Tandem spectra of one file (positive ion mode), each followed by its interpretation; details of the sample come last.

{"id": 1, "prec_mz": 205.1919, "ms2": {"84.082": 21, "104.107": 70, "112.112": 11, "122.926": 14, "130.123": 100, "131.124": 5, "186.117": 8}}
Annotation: Tentatively 3-[4-(3-hydroxypropylamino)butylamino]propan-1-ol, OCCCNCCCCNCCCO (C10H24N2O2, [M+H]+). Class: Organonitrogen compounds. Retention time: 0.2 min.
Annotated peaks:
  84.082: C5H10N+
  104.107: C5H14NO+
  112.112: C7H14N+ loss of C3H11NO2
  130.123: C7H16NO+ loss of C3H9NO
Ranked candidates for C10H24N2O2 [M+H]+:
  3-[4-(3-hydroxypropylamino)butylamino]propan-1-ol, OCCCNCCCCNCCCO: 0.63
  none of these: 0.37

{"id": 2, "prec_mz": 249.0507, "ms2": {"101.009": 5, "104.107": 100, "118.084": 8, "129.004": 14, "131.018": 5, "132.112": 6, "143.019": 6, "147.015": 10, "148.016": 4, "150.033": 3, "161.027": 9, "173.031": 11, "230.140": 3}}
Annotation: No formula scored well. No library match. Retention time: 0.2 min.

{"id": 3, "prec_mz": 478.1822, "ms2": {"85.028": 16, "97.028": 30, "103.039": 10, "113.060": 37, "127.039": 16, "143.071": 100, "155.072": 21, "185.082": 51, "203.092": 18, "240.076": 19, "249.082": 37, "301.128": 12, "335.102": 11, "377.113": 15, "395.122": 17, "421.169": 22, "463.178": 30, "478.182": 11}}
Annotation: Formula candidates: C25H29NNaO7+ (100% of fragment height). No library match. Retention time: 0.5 min.

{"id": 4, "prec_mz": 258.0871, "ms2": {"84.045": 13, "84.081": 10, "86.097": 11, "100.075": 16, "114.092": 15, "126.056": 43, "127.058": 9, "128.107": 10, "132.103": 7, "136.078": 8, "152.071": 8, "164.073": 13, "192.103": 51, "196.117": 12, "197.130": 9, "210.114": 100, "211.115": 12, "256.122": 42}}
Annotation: Low-mass fragments fit 86.097 C5H12N+, 84.081 C5H10N+. No formula scored well. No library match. Retention time: 0.6 min.

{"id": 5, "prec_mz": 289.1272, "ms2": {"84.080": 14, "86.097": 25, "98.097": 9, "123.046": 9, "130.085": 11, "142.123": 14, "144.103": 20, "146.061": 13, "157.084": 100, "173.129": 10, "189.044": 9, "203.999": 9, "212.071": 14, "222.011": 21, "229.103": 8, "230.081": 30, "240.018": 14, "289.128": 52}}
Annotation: Tentative composition C14H17N4O3+. A better scan would help confirm this. Retention time: 0.7 min.
Annotated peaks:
  84.080: C5H10N+
  86.097: C5H12N+
  98.097: C6H12N+
  123.046: C7H7O2+
  130.085: C6H12NO2+
  146.061: C9H8NO+
  212.071: C13H10NO2+ loss of CH7N3O
  230.081: C13H12NO3+ loss of CH5N3
  289.128: C14H17N4O3+ (precursor)

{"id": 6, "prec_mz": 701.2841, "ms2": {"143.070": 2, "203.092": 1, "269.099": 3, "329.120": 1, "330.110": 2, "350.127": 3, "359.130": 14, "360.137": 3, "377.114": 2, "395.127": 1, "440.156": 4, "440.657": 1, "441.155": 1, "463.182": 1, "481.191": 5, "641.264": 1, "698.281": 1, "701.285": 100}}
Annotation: Formula candidates: C36H45O14+ (88% of fragment height). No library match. Retention time: 0.7 min.

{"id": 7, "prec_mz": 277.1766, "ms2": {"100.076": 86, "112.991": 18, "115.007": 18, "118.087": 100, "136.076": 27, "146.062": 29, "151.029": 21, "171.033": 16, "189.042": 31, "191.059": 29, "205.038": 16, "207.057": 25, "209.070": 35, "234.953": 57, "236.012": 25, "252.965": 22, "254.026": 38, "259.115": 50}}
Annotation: Low-mass fragments fit 118.087 C5H12NO2+. No formula scored well. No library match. Retention time: 0.8 min.

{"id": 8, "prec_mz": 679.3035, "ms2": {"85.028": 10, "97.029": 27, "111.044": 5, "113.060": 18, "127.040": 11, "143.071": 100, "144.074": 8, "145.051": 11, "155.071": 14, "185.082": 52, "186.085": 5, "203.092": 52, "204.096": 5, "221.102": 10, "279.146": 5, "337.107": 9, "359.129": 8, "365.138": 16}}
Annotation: Likely formula C27H50O19 ([M+H]+, ion C27H51O19+). Retention time: 0.9 min.
Annotated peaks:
  85.028: C4H5O2+
  97.029: C5H5O2+
  111.044: C6H7O2+
  113.060: C6H9O2+
  127.040: C6H7O3+
  143.071: C7H11O3+
  145.051: C6H9O4+
  155.071: C8H11O3+
  185.082: C9H13O4+
  203.092: C9H15O5+
  221.102: C9H17O6+
  279.146: C12H23O7+
  337.107: C20H17O5+
  359.129: C23H19O4+
  365.138: C22H21O5+

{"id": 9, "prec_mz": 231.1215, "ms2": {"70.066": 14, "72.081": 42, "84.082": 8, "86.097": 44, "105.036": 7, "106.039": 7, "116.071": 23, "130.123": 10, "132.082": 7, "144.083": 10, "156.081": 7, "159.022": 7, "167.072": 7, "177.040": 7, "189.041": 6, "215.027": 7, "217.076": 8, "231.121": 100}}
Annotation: Low-mass fragments fit 86.097 C5H12N+, 84.082 C5H10N+, 72.081 C4H10N+, 70.066 C4H8N+. No formula scored well. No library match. Retention time: 0.9 min.

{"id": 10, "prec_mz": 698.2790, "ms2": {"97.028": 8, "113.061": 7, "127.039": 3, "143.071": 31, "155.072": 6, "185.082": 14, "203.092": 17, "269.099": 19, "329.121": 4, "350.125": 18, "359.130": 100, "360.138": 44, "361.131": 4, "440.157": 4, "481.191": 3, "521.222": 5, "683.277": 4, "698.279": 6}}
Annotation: Formula candidates: C43H40NO8+ (97% of fragment height). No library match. Retention time: 1.0 min.

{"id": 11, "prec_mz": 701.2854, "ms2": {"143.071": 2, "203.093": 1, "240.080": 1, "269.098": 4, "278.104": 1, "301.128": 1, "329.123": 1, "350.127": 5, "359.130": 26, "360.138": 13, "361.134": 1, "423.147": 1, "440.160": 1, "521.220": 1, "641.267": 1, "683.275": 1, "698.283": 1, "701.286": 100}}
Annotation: Formula candidates: C42H41N2O8+ (94% of fragment height). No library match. Retention time: 1.2 min.

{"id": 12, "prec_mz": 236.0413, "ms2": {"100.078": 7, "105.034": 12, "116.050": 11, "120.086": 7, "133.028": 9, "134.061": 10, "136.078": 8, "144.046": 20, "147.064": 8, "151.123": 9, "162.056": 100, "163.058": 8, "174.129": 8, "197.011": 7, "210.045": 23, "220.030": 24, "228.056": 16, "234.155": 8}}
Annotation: Formula candidates: C8H11FNO4S+ (57% of fragment height). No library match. Retention time: 1.4 min.

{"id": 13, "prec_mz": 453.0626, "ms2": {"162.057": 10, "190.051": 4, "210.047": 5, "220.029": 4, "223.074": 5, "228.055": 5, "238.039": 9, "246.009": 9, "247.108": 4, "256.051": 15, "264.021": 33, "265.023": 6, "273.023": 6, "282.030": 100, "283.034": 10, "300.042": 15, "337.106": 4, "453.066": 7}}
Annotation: Formula candidates: C18H17N2O10S+ (100% of fragment height). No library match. Retention time: 1.4 min.

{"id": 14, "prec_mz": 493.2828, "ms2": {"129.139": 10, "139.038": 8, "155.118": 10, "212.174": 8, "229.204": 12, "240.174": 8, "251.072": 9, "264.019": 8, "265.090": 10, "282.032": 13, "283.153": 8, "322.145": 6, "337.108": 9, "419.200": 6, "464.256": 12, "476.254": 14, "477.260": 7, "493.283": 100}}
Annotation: Tentative composition C28H37N4O4+. This spectrum alone may not be enough to confirm it. Retention time: 1.5 min.
Annotated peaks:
  129.139: C7H17N2+
  139.038: C7H7O3+
  155.118: C8H15N2O+
  212.174: C11H22N3O+
  229.204: C11H25N4O+
  240.174: C17H22N+
  251.072: C16H11O3+
  322.145: C20H20NO3+
  419.200: C25H27N2O4+ loss of C3H10N2
  464.256: C27H34N3O4+ loss of CH3N
  476.254: C28H34N3O4+ loss of NH3
  493.283: C28H37N4O4+ (precursor)
Ranked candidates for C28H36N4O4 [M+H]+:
  O=C1C2c3cc(ccc3OC2c2ccc(O)cc2)C2CC(O)=NCCCN1CCCCNCCCN2: 0.22
  O=C1CC2NCCCNCCCCN(CCCN1)C(=O)C=Cc1ccc(O)c(c1)Oc1ccc2cc1: 0.05
  O=C1CC2NCCCNCCCCN(CCCN1)C(=O)C1c3c(cccc32)OC1c1ccc(O)cc1: 0.03
  none of these: 0.70

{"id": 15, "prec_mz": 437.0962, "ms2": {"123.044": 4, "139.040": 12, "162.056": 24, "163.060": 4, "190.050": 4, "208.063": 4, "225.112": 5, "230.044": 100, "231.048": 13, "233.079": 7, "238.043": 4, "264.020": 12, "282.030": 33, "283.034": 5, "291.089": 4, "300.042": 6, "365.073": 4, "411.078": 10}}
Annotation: Tentative composition C20H18N2NaO8+. Retention time: 1.5 min.
Annotated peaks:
  123.044: C7H7O2+
  139.040: C7H7O3+
  162.056: C9H8NO2+

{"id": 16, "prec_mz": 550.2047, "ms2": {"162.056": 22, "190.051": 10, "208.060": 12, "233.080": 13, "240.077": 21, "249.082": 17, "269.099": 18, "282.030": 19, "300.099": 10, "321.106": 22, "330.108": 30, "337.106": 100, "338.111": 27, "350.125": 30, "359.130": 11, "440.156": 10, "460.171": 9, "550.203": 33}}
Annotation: Formula candidates: C23H37NO12P+ (100% of fragment height); C28H33NNaO9+ (100% of fragment height). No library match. Retention time: 1.6 min.

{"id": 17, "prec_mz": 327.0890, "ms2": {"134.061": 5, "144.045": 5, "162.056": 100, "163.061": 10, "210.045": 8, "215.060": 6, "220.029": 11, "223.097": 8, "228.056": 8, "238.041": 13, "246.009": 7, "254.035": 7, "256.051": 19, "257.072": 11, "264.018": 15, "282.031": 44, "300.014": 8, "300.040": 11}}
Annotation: Neutral losses: C2H7N to 282.031. Formula candidates: C19H11N4O2+ (84% of fragment height). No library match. Retention time: 1.6 min.

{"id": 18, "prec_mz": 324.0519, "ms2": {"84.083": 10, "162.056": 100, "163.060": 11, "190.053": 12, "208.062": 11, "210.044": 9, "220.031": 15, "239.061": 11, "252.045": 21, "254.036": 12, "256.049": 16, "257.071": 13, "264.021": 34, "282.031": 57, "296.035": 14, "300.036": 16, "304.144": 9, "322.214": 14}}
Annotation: Low-mass fragments fit 84.083 C5H10N+. Formula candidates: C17H11ClN3O2+ (83% of fragment height). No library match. Retention time: 1.7 min.

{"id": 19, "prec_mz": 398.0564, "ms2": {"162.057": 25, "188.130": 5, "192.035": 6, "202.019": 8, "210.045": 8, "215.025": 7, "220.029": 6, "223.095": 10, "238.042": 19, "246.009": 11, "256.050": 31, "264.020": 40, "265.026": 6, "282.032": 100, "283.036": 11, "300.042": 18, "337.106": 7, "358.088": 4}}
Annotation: Reads as metal adduct ion. Retention time: 1.7 min.

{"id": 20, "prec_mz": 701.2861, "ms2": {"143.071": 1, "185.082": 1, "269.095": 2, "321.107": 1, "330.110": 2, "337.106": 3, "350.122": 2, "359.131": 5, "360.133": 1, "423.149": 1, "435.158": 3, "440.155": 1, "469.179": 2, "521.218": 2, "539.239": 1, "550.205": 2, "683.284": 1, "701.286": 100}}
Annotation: Neutral losses: C6H10O5 to 539.239, C6H12O6 to 521.218. No formula scored well. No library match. Retention time: 1.8 min.

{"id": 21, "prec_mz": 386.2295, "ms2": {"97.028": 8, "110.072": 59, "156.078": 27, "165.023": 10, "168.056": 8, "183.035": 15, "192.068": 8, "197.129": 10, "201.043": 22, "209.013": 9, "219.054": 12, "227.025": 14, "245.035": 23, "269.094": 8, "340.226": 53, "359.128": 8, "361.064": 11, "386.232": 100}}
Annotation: Neutral losses: CH2O2 to 340.226. No formula scored well. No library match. Retention time: 1.9 min.

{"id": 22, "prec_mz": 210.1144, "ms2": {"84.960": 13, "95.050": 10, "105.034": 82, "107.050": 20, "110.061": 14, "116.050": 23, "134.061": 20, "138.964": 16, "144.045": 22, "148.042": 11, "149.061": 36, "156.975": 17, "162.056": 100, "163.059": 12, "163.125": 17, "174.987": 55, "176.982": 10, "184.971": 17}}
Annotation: Tentative composition C11H16NO3+. This spectrum alone may not be enough to confirm it. Retention time: 1.9 min.
Annotated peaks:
  95.050: C6H7O+
  105.034: C7H5O+
  107.050: C7H7O+
  110.061: C6H8NO+
  116.050: C8H6N+ loss of C3H10O3
  134.061: C8H8NO+ loss of C3H8O2
  144.045: C9H6NO+ loss of C2H10O2
  149.061: C9H9O2+ loss of C2H7NO
  162.056: C9H8NO2+ loss of C2H8O

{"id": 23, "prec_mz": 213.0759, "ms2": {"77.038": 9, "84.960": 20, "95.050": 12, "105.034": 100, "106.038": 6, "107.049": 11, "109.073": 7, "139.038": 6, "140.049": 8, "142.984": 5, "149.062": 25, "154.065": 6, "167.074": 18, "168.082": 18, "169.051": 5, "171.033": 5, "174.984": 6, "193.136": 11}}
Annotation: Tentative composition C10H13O5+. Retention time: 2.0 min.
Annotated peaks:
  77.038: C6H5+
  95.050: C6H7O+
  105.034: C7H5O+
  107.049: C7H7O+
  139.038: C7H7O3+ loss of C3H6O2
  169.051: C8H9O4+ loss of C2H4O

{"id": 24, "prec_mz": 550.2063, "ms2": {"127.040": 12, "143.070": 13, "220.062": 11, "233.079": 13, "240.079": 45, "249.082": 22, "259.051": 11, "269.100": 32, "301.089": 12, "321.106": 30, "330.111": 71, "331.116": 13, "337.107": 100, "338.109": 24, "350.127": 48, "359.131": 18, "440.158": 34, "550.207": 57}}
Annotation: Formula candidates: C30H32NO9+ (90% of fragment height). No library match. Retention time: 2.1 min.

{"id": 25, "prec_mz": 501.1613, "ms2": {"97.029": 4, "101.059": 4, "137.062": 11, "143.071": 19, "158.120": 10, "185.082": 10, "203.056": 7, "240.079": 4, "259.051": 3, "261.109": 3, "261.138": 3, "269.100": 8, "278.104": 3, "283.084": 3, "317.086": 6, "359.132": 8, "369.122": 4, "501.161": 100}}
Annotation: Tentative composition C20H30NaO13+. This spectrum alone may not be enough to confirm it. Retention time: 2.2 min.
Annotated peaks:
  97.029: C5H5O2+
  101.059: C5H9O2+
  137.062: C8H9O2+
  143.071: C7H11O3+
  185.082: C9H13O4+
  203.056: C8H11O6+
  283.084: C13H15O7+
  369.122: C17H21O9+
  501.161: C20H30NaO13+ (precursor)
Ranked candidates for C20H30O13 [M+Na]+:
  Kelampayoside A, COc1cc(OC2OC(COC3OCC(O)(CO)C3O)C(O)C(O)C2O)cc(OC)c1OC: 0.09
  COc1cc(OC2OC(COC3OCC(O)C(O)C3O)C(O)C(O)C2O)cc(OC)c1OC: 0.03
  none of these: 0.88

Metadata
Source: Homo sapiens
Instrument: impact
Sample: material: Urine; method: C18 RP-UHPLC, positive mode, Bruker Maxis Impact
Data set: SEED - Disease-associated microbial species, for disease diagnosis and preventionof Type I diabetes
